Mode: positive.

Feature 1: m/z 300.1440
254.2580 (3), 282.3073 (8), 283.1189 (100, C15H15N4O2+ (NH3 lost)), 285.1516 (2)
Identity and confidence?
Best ion formula, uncertain: C15H18N5O2+. Confidence 0.62. Retention 2.4 min.

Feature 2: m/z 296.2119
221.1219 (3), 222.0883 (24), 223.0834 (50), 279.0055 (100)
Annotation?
Best ion formula, uncertain: C17H28NO3+. The selected precursor is its M+2 isotope peak. Retention 5.2 min.

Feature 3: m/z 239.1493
89.0506 (28), 133.0849 (100, C6H13O3+ (piece *CCOCCOCCO)), 151.1364 (8), 177.0987 (28), 195.1828 (8), 221.1022 (10)
What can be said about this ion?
[M+H]+ of C10H22O6, probably pentaethylene glycol, OCCOCCOCCOCCOCCO. Class: Organooxygen compounds. A better scan would help confirm this. Confidence 0.77. Retention 2.5 min.
Possible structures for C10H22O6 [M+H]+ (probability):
- pentaethylene glycol, OCCOCCOCCOCCOCCO 77%
- not listed 23%

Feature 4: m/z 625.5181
91.0540 (30, C7H7+), 95.0853 (55, C7H11+), 105.0698 (29, C8H9+), 109.1011 (34, C8H13+), 119.0855 (33, C9H11+), 121.1011 (26, C9H13+), 131.0856 (25, C10H11+), 133.1012 (25, C10H13+), 339.2893 (94, C21H39O3+), 625.5172 (100, precursor)
Best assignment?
Best ion formula, uncertain: C41H69O4+. Retention 14.9 min.

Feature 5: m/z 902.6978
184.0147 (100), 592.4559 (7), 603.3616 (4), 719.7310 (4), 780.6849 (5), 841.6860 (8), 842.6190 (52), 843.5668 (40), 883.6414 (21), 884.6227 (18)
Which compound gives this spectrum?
Best ion formula, uncertain: C52H98NNaO7P+. Another ion of the same compound would help confirm this. Retention 23.5 min.

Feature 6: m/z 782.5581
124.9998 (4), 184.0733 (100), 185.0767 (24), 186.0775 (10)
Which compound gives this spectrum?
Tentatively the lipid PC 36:5 (C44H78NO8P, [M+H]+). The selected precursor is its M+2 isotope peak. Confidence 0.58. Retention 17.1 min.

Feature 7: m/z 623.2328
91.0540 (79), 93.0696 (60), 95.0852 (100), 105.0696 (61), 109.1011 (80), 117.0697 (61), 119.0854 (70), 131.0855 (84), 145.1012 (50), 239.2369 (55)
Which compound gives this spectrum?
Tentative formulas, best first: C30H39O14+ 0.73. Top candidate: [M+H]+ of C30H38O14. Under C30H39O14+: fragments: 239.2369 C16H31O+, 145.1012 C11H13+, 131.0855 C10H11+, 119.0854 C9H11+, 117.0697 C9H9+, 109.1011 C8H13+, 105.0696 C8H9+, 95.0852 C7H11+, 93.0696 C7H9+, 91.0540 C7H7+. Retention 14.4 min.

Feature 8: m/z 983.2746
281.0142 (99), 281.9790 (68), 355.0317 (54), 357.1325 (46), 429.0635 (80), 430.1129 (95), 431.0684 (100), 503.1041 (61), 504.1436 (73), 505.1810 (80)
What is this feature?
Reads as siloxane background ion. A better scan would help confirm this. Confidence 0.93. Retention 24.6 min.

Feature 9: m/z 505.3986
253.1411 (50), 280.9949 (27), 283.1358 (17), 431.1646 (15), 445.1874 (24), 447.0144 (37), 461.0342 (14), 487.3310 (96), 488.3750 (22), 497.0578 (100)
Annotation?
Best ion formula, uncertain: C30H53N2O4+. A better scan would help confirm this. Much of the strong signal is not assigned to this ion. Retention 25.6 min.

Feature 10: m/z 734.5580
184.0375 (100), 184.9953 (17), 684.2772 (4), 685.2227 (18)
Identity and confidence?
Tentative formulas, best first: C40H82NO6P2+ 0.14. Retention 18.4 min.

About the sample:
Source: Homo sapiens
Sample: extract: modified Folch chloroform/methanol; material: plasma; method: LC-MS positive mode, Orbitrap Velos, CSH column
Study: From prevention to disease perturbations: A multi-omic assessment of exercise and myocardial infarctions
MassIVE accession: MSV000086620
